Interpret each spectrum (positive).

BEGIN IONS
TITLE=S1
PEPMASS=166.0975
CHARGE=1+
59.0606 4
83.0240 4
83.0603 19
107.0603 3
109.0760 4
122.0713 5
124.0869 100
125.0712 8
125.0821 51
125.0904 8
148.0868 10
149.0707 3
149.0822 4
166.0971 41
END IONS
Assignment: C8H12N3O+; most likely C8H11N3O as [M+H]+. No structure assigned. tR 12.0 min.
Annotated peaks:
  83.0603: C4H7N2+ (loss of C4H5NO)
  122.0713: C6H8N3+ (loss of C2H4O)
  124.0869: C6H10N3+ (loss of C2H2O)
  125.0712: C6H9N2O+ (loss of C2H3N)
  148.0868: C8H10N3+ (loss of H2O)
  166.0971: C8H12N3O+ (precursor)
Candidates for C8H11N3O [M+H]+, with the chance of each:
  N-(2,5-dimethylpyrimidin-4-yl)acetamide, CC(=O)Nc1nc(C)ncc1C (in silico), p=9%
  CC(=O)Nc1cnc(C)nc1C (in silico), p=4%
  CC(=O)Nc1nc(C)cnc1C (in silico), p=4%
  not listed, p=83%

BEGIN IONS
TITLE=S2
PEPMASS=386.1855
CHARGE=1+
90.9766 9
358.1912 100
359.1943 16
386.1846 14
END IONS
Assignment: Precursor loses CO to 358.1912. Formula candidates: C24H24N3O2+ 0.18. tR 12.1 min.

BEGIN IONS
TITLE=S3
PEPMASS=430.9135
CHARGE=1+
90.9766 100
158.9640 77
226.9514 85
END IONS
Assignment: Reads as salt cluster ion (C6H6O12Na7+). tR 12.1 min.

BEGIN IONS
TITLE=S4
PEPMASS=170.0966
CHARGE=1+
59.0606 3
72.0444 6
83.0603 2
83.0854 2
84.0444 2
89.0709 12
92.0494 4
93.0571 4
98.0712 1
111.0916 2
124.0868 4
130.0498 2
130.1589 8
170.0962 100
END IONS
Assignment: Best ion formula, uncertain: C12H12N+. May be an in-source fragment. tR 12.0 min.

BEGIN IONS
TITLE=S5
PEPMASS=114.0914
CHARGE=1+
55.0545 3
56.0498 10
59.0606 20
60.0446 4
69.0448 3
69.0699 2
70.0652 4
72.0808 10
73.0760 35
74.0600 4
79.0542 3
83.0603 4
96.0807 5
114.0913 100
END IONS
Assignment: C6H12NO+; most likely C6H11NO as [M+H]+. No structure assigned. tR 12.1 min.

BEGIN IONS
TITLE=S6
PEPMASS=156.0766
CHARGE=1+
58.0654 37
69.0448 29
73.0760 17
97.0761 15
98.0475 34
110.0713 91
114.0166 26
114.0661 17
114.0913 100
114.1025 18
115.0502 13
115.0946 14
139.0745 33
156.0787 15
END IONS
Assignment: The ion is C6H10N3O2+. tR 12.0 min.
Annotated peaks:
  58.0654: C3H8N+ (loss of C3H2N2O2)
  69.0448: C3H5N2+ (loss of C3H5NO2)
  73.0760: C3H9N2+ (loss of C3HNO2)
  97.0761: C5H9N2+ (loss of CHNO2)
  110.0713: C5H8N3+ (loss of CH2O2)
  114.0661: C4H8N3O+ (loss of C2H2O)
  115.0502: C4H7N2O2+ (loss of C2H3N)
  139.0745: C6H9N3O+•

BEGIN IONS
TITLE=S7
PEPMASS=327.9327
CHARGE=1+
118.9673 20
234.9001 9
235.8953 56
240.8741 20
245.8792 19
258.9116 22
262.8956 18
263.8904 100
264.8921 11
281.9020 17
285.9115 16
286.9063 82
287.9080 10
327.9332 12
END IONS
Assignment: Likely inorganic or metal-containing ion. tR 12.1 min.

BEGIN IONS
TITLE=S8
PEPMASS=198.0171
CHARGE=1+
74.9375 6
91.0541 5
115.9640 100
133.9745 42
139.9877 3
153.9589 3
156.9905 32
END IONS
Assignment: Likely inorganic or metal-containing ion. tR 12.1 min.

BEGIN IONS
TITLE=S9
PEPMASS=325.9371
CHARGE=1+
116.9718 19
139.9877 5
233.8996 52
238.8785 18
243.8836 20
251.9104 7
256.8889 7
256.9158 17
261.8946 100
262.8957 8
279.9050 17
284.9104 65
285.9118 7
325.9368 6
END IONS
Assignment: Likely inorganic or metal-containing ion. tR 12.1 min.

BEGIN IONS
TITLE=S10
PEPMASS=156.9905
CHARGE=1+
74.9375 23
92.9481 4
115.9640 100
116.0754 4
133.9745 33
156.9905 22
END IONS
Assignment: Likely inorganic or metal-containing ion. tR 12.1 min.

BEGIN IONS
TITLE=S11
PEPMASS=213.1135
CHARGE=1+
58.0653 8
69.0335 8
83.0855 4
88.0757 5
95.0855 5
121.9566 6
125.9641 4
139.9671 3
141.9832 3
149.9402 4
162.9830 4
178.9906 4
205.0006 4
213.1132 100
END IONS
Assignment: Best ion formula, uncertain: C12H13N4+. Another ion of the same compound would help confirm this. tR 12.1 min.

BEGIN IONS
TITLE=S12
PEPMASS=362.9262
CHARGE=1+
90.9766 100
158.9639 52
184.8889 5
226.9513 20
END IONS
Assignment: Likely inorganic or metal-containing ion. tR 12.1 min.

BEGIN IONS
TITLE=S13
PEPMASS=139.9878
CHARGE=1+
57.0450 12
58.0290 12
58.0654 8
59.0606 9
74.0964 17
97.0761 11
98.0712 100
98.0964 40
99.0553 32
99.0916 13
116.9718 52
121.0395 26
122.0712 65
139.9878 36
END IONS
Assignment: Likely inorganic or metal-containing ion. A better scan would help confirm this. tR 12.0 min.

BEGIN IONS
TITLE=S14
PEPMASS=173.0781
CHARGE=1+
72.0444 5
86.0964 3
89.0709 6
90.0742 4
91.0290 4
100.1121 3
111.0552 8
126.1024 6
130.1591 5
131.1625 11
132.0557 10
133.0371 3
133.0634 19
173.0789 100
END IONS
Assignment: Low-mass fragments fit 111.0552 C5H7N2O+, 91.0290 C5H3N2+. tR 12.0 min.

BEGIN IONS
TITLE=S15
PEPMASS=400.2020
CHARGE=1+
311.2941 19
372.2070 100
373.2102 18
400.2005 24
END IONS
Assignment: Precursor loses CO to 372.2070. Formula candidates: C25H26N3O2+ 0.15. tR 12.1 min.

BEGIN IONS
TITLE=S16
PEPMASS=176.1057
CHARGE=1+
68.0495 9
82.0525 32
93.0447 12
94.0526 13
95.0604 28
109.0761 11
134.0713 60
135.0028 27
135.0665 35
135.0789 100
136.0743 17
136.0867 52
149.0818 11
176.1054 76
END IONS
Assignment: Low-mass fragments fit 149.0818 C7H9N4+, 136.0867 C7H10N3+, 135.0665 C6H7N4+, 134.0713 C7H8N3+, 109.0761 C6H9N2+, 68.0495 C4H6N+. tR 12.0 min.

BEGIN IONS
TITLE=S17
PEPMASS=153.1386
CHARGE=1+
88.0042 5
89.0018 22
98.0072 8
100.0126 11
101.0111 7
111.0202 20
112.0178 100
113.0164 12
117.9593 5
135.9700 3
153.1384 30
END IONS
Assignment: The ion is C9H17N2+. A better scan would help confirm this. Some main peaks are unassigned, so the spectrum may be mixed. tR 12.0 min.

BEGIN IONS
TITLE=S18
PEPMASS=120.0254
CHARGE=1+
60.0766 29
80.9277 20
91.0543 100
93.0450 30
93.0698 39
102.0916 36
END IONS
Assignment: Unknown. tR 12.1 min.

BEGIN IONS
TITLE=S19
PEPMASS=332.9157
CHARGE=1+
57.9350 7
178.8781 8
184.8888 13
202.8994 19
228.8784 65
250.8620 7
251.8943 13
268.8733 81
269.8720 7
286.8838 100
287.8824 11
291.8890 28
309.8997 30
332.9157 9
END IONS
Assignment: Likely inorganic or metal-containing ion. tR 12.1 min.

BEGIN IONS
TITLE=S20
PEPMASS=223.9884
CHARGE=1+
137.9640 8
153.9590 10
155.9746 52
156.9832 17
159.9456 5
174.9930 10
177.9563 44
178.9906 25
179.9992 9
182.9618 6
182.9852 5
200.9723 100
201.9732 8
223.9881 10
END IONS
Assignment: Likely inorganic or metal-containing ion. tR 12.1 min.

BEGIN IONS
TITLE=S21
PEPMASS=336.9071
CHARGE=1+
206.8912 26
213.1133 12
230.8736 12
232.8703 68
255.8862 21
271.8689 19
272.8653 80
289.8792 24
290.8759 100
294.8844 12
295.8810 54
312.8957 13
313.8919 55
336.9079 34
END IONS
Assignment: Likely inorganic or metal-containing ion. tR 12.1 min.

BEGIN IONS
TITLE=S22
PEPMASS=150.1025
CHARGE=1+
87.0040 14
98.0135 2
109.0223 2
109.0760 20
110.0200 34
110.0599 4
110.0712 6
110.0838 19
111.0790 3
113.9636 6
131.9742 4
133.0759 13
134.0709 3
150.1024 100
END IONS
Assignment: Best ion formula, uncertain: C8H12N3+. tR 12.1 min.

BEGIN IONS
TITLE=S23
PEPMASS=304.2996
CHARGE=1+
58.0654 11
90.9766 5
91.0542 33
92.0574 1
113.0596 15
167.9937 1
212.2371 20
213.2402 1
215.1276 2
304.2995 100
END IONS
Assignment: [M]+ of C21H38N; probably Benzododecinium, CCCCCCCCCCCC[N+](C)(C)Cc1ccccc1 or a near isomer. Likely class: Benzene and substituted derivatives. tR 12.1 min.
Annotated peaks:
  58.0654: C3H8N+
  91.0542: C7H7+
  212.2371: C14H30N+ (loss of C7H8)
  304.2995: C21H38N+ (precursor)
Candidates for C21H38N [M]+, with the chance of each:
  Benzododecinium, CCCCCCCCCCCC[N+](C)(C)Cc1ccccc1, p=70%
  not listed, p=30%

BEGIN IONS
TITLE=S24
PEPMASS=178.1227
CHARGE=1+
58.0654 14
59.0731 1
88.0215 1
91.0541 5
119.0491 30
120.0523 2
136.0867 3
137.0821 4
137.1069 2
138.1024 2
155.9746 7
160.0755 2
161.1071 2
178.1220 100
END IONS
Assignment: C11H16NO+; most likely C11H16NO as [M]+. No structure assigned. tR 12.1 min.
Annotated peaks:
  58.0654: C3H8N+
  91.0541: C7H7+ (loss of C4H9NO)
  119.0491: C8H7O+ (loss of C3H9N)
  178.1220: C11H16NO+ (precursor)
Candidates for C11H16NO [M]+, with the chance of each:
  trimethyl(phenacyl)azanium, C[N+](C)(C)CC(=O)c1ccccc1, p=15%
  (2-formylphenyl)methyl-trimethylazanium, C[N+](C)(C)Cc1ccccc1C=O, p=13%
  (4-formylphenyl)methyl-trimethylazanium, C[N+](C)(C)Cc1ccc(C=O)cc1, p=4%
  not listed, p=68%

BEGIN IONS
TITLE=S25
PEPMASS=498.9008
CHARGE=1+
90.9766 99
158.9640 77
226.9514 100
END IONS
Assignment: Reads as salt cluster ion (C7H3O10F6Na6+). tR 12.1 min.

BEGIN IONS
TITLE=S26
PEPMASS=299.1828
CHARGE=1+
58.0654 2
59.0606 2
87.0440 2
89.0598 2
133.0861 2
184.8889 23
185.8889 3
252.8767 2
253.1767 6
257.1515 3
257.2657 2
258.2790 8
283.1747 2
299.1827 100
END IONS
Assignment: Best ion formula, uncertain: C12H23N6O3+. The call may need more than this one scan. tR 12.0 min.

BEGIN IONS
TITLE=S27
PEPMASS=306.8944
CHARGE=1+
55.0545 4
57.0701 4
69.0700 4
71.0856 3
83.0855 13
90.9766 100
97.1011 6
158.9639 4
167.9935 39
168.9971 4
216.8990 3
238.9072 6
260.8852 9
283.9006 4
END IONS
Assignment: Likely inorganic or metal-containing ion. A better scan would help confirm this. tR 12.1 min.

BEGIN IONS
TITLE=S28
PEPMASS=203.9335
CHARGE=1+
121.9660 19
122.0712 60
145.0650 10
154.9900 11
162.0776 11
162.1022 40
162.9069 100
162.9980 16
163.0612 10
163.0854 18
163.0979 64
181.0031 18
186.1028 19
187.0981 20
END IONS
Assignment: Unassigned. tR 12.1 min.

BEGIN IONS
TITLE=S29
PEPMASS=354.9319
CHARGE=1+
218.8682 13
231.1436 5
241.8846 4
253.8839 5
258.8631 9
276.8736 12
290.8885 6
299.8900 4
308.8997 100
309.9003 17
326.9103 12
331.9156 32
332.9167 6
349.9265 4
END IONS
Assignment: Likely inorganic or metal-containing ion. tR 12.1 min.

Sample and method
Source given for the study: built environment
Acquired on: Q Exactive
Preparation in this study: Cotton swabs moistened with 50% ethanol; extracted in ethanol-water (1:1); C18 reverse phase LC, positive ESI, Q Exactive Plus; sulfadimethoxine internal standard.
This injection: extract: 50% ethanol; method: C18 positive ESI Q Exactive Plus; setting: office building; surface location: building_door_handle; material: metal surface swab
Study: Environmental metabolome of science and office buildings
